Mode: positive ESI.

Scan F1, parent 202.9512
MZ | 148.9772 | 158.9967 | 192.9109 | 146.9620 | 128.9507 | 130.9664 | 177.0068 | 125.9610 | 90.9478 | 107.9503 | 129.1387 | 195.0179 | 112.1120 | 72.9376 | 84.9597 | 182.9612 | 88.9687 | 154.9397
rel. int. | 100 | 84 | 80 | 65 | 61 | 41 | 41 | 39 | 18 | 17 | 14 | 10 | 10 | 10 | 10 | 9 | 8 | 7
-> Reads as inorganic or metal-containing ion. (p = 0.80). Retention 17.9 min.

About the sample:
Species: Solanum lycopersicum
Mass spectrometer: Q Exactive
Study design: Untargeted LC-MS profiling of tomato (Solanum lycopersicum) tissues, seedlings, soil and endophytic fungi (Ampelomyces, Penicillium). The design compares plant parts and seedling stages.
Run details: extract: methanol-water (1:1); time: 1 days post planting; material: Seedling; method: Scherzo column, positive ESI, Q Exactive
Title: Tomato Endophyte Positive Mode
Keywords: Tomato, Endophyte
MassIVE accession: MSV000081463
